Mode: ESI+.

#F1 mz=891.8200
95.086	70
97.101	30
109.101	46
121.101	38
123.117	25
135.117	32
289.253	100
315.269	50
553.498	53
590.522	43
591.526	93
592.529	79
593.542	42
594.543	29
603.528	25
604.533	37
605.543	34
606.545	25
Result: Low-mass fragments fit 135.117 C10H15+, 121.101 C9H13+, 109.101 C8H13+, 97.101 C7H13+, 95.086 C7H11+. Elutes at 4239 s.

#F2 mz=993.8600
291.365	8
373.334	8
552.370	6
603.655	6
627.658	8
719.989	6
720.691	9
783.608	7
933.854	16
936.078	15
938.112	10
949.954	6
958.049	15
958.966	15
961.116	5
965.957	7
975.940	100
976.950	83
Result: Best ion formula, uncertain: C63H113N2O6+. Another ion of the same compound would help confirm this. Elutes at 4244 s.

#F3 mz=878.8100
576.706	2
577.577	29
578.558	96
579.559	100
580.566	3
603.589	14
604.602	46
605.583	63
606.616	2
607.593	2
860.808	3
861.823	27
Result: Best ion formula, uncertain: C55H106NO6+. The selected precursor is its M+2 isotope peak. Elutes at 4246 s.

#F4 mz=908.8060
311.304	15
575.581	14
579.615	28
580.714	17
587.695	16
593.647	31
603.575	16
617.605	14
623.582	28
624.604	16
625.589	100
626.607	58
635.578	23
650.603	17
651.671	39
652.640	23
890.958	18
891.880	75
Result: Best ion formula, uncertain: C59H106NO5+. Another ion of the same compound would help confirm this. Elutes at 4248 s.

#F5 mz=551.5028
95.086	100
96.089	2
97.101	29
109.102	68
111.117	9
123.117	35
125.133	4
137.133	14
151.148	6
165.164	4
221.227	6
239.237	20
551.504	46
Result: Assigned ions: 123.117 C9H15+, 109.102 C8H13+, 95.086 C7H11+. Composition C35H67O4+; not identified further. Likely class: Glycerolipids. Elutes at 4250 s.

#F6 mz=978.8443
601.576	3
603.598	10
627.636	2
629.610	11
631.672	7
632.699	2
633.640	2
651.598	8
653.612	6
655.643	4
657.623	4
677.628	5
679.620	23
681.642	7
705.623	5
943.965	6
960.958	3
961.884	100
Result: Composition C63H112NO6+; not identified further. A better scan would help confirm this. Much of the strong signal is not assigned to this ion. Elutes at 4253 s.

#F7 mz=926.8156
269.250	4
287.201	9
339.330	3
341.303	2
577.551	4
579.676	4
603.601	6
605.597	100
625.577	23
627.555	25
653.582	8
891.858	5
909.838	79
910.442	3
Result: Assigned ions: 627.555 C38H75O6+, 625.577 C39H77O5+, 287.201 C19H27O2+. Best ion formula, uncertain: C59H108NO6+. Elutes at 4255 s.

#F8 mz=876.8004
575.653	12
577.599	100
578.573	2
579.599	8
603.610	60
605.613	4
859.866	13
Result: Composition C55H106NO6+; not identified further. A better scan would help confirm this. Elutes at 4263 s.

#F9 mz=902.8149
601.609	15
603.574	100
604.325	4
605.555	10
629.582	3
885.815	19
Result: Best ion formula, uncertain: C57H108NO6+. Elutes at 4264 s.

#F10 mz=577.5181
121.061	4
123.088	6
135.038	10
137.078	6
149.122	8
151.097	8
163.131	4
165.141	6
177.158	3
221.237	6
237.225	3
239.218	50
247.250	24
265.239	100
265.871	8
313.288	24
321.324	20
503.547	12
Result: Composition C37H69O4+; not identified further. A better scan would help confirm this. Elutes at 4264 s.

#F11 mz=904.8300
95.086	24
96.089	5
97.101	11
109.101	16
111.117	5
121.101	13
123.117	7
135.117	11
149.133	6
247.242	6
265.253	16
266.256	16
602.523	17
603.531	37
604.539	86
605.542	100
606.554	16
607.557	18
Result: Best ion formula, uncertain: C57H110NO6+. A better scan would help confirm this. Elutes at 4266 s.

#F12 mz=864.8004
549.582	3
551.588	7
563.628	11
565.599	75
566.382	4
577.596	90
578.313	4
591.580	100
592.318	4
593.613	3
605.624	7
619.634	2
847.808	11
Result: Best ion formula, uncertain: C54H106NO6+. Elutes at 4270 s.

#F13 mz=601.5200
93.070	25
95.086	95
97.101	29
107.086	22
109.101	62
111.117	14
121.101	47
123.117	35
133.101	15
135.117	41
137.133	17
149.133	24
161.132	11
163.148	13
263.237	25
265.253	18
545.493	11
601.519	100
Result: Main product ions: 135.117 C10H15+, 121.101 C9H13+, 109.101 C8H13+, 95.086 C7H11+. Likely formula C39H70O5 ([M+H-H2O]+, ion C39H69O4+). Elutes at 4271 s.

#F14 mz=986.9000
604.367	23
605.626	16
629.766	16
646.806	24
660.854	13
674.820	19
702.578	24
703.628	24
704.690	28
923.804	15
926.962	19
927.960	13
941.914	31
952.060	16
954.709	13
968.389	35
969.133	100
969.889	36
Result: Best ion formula, uncertain: C63H118NO6+. The selected precursor is its M+2 isotope peak. Elutes at 4271 s.

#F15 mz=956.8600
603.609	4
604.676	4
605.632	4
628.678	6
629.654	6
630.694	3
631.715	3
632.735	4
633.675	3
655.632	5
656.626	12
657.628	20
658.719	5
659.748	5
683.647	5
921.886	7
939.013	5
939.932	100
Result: Best ion formula, uncertain: C61H114NO6+. A better scan would help confirm this. Much of the strong signal is not assigned to this ion. Elutes at 4273 s.

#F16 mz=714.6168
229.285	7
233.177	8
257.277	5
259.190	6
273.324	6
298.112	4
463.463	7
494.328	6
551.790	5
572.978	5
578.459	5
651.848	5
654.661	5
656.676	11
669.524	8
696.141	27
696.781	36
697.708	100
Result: Best ion formula, uncertain: C49H80NO2+. A better scan would help confirm this. Much of the strong signal is not assigned to this ion. Elutes at 4273 s.

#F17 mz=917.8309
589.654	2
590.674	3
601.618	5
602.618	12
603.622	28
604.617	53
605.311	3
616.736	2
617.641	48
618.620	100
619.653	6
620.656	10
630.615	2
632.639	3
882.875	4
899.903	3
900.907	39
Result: Best ion formula, uncertain: C58H110NO6+. The selected precursor is its M+1 isotope peak. Elutes at 4277 s.

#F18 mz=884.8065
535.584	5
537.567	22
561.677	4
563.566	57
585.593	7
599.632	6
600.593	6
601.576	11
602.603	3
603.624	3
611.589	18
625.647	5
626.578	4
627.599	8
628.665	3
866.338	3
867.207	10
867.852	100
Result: Best ion formula, uncertain: C57H106NO5+. A better scan would help confirm this. Elutes at 4279 s.

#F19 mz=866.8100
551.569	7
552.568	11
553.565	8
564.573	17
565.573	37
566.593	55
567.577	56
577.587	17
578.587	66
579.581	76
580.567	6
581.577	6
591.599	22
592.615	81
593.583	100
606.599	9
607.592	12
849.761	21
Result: Best ion formula, uncertain: C54H106NO6+. The selected precursor is its M+2 isotope peak. Elutes at 4279 s.

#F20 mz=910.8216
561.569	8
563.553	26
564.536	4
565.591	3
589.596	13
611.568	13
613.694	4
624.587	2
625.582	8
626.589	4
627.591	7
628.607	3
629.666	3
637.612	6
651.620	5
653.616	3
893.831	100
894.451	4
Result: Best ion formula, uncertain: C59H108NO5+. A better scan would help confirm this. Elutes at 4280 s.

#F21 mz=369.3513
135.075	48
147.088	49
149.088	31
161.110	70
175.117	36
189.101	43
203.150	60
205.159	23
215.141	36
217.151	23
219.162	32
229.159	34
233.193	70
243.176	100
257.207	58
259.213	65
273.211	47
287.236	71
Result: Composition C27H45+; not identified further. A better scan would help confirm this. Much of the strong signal is not assigned to this ion. Elutes at 4280 s.

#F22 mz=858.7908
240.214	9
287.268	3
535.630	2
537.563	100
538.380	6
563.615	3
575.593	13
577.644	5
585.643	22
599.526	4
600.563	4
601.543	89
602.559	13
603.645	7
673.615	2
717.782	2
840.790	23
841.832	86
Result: Fragment formulas: 603.645 C42H83O+, 537.563 C36H73O2+. Best ion formula, uncertain: C55H104NO5+. Elutes at 4281 s.
Structure candidates for C55H103NO5 [M+H]+, most likely first: CCCCCC=CCC=CCCCCCCCCCCCC(=O)OCCCCCCCCCCCCCCCCC(=O)NC(CO)C(O)C=CCCCCCCCCCCC, p=5%; CCCCCCC=CCC=CCCCCCCCCCC(=O)OCCCCCCCCCCCCCCCCCCCC(=O)NC(CO)C(O)C=CCCCCCCCCC, p=4%; CCCCCC=CCC=CCCCCCCCCCCCC(=O)OCCCCCCCCCCCCCCCCCCC(=O)NC(CO)C(O)C=CCCCCCCCCC, p=3%; something else, p=88%

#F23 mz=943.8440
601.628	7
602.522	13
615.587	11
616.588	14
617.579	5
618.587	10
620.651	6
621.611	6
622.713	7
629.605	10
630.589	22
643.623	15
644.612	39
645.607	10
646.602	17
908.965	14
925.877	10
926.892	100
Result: Best ion formula, uncertain: C59H111N2O6+. Another ion of the same compound would help confirm this. Elutes at 4282 s.

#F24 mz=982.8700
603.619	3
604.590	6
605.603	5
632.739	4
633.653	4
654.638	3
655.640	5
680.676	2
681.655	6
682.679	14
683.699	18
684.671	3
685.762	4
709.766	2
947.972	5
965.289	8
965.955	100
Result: Composition C63H114NO6+; not identified further. The selected precursor is its M+2 isotope peak. Elutes at 4283 s.

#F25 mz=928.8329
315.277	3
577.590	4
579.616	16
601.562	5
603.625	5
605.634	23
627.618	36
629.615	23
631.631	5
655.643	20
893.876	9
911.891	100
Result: Composition C59H110NO6+; not identified further. Elutes at 4285 s.

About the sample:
Organism or sample type: Mus musculus
MS platform: LTQ Orbitrap Velos
Sample metadata: time: 4 days; material: lung; method: lipidomics LC-MS/MS positive mode, LTQ Orbitrap Velos
Data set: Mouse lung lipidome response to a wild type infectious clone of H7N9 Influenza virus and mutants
